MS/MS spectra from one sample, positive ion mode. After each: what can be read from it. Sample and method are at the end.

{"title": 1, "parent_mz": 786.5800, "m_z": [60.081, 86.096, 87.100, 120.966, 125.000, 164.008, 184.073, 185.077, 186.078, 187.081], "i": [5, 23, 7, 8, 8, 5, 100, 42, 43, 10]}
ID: Small ions: 86.096 C5H12N+, 60.081 C3H10N+. CE 27.5.

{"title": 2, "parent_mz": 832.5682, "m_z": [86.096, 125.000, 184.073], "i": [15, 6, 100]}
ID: Peaks explained: 125.000 C2H6O4P+, 86.096 C5H12N+. Best ion formula, uncertain: C44H83NO11P+. Class: Glycerophospholipids. CE 27.5.

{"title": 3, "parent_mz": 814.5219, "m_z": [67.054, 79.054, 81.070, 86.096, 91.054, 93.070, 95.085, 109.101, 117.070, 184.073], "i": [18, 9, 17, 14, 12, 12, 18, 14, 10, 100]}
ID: Best ion formula, uncertain: C43H77NO11P+. This ion alone may not settle the call. CE 27.5.

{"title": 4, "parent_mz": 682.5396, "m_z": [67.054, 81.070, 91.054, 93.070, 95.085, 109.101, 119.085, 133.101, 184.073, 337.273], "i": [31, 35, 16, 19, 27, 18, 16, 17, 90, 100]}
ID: Ranked ion formulas (unconfirmed): C43H72NO5+ (96% of fragment height). If C43H72NO5+: fragments: 337.273 C21H37O3+, 95.085 C7H11+, 81.070 C6H9+, 67.054 C5H7+. CE 27.5.

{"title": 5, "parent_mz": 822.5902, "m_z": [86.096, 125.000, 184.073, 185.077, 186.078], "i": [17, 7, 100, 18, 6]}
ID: Best ion formula, uncertain: C47H83NO8P+. CE 27.5.

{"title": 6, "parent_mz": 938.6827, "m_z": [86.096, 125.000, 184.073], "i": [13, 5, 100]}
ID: Main product ions: 125.000 C2H6O4P+, 86.096 C5H12N+. A weak lead: PS 47:4, C53H96NO10P, [M+H]+. CE 27.5.

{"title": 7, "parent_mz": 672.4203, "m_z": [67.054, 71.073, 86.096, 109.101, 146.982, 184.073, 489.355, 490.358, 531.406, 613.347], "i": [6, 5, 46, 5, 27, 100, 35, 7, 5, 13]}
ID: Losses from the precursor: C3H9N to 613.347. Best ion formula, uncertain: C33H64NNaO9P+. CE 27.5.

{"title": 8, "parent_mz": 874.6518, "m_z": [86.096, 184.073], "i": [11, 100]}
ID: Probably PC 40:2;O2, C48H92NO10P, as [M+H]+. CE 27.5.

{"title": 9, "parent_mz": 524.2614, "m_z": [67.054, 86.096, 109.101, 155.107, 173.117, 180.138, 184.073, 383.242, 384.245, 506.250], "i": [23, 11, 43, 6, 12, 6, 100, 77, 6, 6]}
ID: Small ions: 173.117 C9H17O3+, 155.107 C9H15O2+, 109.101 C8H13+, 86.096 C5H12N+, 67.054 C5H7+. Ranked ion formulas (unconfirmed): C28H39NNaO7+ (91% of fragment height). Top candidate: [M+Na]+ of C28H39NO7. CE 27.5.

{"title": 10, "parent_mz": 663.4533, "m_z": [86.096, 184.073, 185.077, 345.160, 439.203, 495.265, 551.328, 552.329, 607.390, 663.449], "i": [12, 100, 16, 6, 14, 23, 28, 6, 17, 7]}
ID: Losses from the precursor: C4H8 to 607.390. Small ions: 86.096 C5H12N+. CE 27.5.

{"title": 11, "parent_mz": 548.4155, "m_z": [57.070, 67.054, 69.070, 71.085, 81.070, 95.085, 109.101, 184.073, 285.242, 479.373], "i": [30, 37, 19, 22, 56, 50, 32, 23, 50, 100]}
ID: Ranked ion formulas (unconfirmed): C29H58NO8+ (97% of fragment height). If C29H58NO8+: fragment formulas: 285.242 C17H33O3+, 95.085 C7H11+, 81.070 C6H9+. CE 27.5.

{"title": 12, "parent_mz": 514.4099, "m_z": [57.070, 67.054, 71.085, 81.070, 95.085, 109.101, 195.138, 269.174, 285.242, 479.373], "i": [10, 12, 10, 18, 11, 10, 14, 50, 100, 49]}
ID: Losses from the precursor: H2O + NH3 to 479.373. Assigned ions: 285.242 C17H33O3+, 269.174 C15H25O4+. Best ion formula, uncertain: C29H56NO6+. CE 27.5.

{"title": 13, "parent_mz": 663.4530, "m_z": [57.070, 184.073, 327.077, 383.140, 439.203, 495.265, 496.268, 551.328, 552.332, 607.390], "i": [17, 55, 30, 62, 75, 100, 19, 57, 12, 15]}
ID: Losses from the precursor: C4H8 to 607.390. Small ions: 57.070 C4H9+. CE 27.5.

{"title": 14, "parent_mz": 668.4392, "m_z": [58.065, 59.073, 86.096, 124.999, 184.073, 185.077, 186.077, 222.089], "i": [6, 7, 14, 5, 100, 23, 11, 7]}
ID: Small ions: 86.096 C5H12N+, 58.065 C3H8N+. CE 27.5.

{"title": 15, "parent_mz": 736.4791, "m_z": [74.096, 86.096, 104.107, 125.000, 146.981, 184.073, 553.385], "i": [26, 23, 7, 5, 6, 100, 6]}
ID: Small ions: 104.107 C5H14NO+, 86.096 C5H12N+, 74.096 C4H12N+. CE 27.5.

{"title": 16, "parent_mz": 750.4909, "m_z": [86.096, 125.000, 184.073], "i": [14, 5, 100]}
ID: Small ions: 86.096 C5H12N+. Ranked ion formulas (unconfirmed): C43H69NNaO8+ (92% of fragment height). CE 27.5.

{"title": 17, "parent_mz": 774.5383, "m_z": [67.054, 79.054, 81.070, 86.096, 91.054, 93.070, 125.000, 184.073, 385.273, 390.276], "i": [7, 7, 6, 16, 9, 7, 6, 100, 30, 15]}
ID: Small ions: 93.070 C7H9+, 91.054 C7H7+, 86.096 C5H12N+, 79.054 C6H7+, 67.054 C5H7+. CE 27.5.

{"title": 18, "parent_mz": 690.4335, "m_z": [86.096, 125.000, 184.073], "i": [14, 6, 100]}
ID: Ranked ion formulas (unconfirmed): C35H65NO10P+ (92% of fragment height). Top candidate: [M+H]+ of C35H64NO10P. If C35H65NO10P+: peaks explained: 125.000 C2H6O4P+, 86.096 C5H12N+. CE 27.5.

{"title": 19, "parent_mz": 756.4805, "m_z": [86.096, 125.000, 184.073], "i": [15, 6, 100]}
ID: Probably PS 34:4, C40H70NO10P, as [M+H]+. CE 27.5.

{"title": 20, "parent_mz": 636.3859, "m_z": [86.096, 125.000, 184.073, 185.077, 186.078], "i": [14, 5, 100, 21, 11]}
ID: Fragment formulas: 125.000 C2H6O4P+, 86.096 C5H12N+. Best ion formula, uncertain: C31H59NO10P+. CE 27.5.

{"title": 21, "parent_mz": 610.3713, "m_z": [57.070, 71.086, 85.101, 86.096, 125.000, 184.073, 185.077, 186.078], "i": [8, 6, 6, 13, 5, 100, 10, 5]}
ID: Main product ions: 86.096 C5H12N+, 85.101 C6H13+, 71.086 C5H11+, 57.070 C4H9+. Ion C29H57NO10P+, likely [M+H]+ of C29H56NO10P; structure open. Class: Glycerophospholipids. CE 27.5.

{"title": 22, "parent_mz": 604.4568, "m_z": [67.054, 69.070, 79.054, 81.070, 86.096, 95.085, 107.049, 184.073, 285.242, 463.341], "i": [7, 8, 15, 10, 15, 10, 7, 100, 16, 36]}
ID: Small ions: 95.085 C7H11+, 86.096 C5H12N+, 81.070 C6H9+, 79.054 C6H7+, 69.070 C5H9+. CE 27.5.

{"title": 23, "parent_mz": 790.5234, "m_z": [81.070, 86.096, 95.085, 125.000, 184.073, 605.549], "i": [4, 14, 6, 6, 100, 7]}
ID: Best ion formula, uncertain: C41H77NO11P+. CE 27.5.

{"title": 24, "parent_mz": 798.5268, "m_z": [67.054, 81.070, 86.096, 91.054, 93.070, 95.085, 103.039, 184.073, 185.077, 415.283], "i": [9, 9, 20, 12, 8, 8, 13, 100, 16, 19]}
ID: A weak lead: PS 37:4, C43H76NO10P, [M+H]+. CE 27.5.

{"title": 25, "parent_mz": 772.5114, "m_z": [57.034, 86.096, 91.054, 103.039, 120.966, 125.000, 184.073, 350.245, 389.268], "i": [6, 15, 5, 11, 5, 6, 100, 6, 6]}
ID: Fragment formulas: 389.268 C24H37O4+, 103.039 C4H7O3+, 86.096 C5H12N+, 57.034 C3H5O+. Probably PS 35:3, C41H74NO10P, as [M+H]+. CE 27.5.

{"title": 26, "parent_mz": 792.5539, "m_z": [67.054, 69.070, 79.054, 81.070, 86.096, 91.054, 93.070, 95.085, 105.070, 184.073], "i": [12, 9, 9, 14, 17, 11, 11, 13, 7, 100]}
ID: Main product ions: 95.085 C7H11+, 86.096 C5H12N+, 81.070 C6H9+, 67.054 C5H7+. Best ion formula, uncertain: C45H79NO8P+. CE 27.5.

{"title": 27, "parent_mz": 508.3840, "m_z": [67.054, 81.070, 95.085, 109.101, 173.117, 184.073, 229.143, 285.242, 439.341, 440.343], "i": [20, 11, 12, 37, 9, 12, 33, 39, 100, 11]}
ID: Ranked ion formulas (unconfirmed): C26H54NO8+ (92% of fragment height). Top candidate: [M+NH4]+ of C26H50O8. If C26H54NO8+: fragment formulas: 285.242 C17H33O3+, 109.101 C8H13+. CE 27.5.

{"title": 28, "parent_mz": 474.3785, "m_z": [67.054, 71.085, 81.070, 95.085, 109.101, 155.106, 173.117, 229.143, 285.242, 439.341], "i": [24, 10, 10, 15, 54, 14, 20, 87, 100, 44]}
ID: Losses from the precursor: H2O + NH3 to 439.341. Best ion formula, uncertain: C26H52NO6+. CE 27.5.

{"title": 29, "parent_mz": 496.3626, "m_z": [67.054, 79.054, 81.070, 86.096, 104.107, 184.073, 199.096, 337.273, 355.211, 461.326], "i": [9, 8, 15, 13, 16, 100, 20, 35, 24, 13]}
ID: Losses from the precursor: H2O + NH3 to 461.326. Small ions: 104.107 C5H14NO+, 86.096 C5H12N+, 81.070 C6H9+, 79.054 C6H7+, 67.054 C5H7+. Commonly read as 104.107 (choline), though other structures fit. CE 27.5.

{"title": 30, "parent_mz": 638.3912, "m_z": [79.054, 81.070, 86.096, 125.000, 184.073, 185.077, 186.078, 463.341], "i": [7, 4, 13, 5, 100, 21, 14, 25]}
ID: Small ions: 86.096 C5H12N+, 79.054 C6H7+. CE 27.5.

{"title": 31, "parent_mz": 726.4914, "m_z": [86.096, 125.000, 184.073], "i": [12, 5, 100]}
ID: Small ions: 86.096 C5H12N+. Ranked ion formulas (unconfirmed): C41H69NNaO8+ (92% of fragment height). CE 27.5.

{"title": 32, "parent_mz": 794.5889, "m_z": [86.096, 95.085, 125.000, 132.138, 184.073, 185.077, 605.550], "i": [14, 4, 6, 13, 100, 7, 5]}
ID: Ion C42H85NO10P+, likely [M+H]+ of C42H84NO10P; structure open. Class: Glycerophospholipids. CE 27.5.

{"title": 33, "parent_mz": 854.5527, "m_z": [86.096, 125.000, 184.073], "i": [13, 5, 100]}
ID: A weak lead: PC 38:6;O3, C46H80NO11P, [M+H]+. CE 27.5.

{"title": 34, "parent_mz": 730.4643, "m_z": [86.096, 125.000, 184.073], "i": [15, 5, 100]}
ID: Ion C38H69NO10P+, likely [M+H]+ of C38H68NO10P; structure open. Class: Glycerophospholipids. CE 27.5.
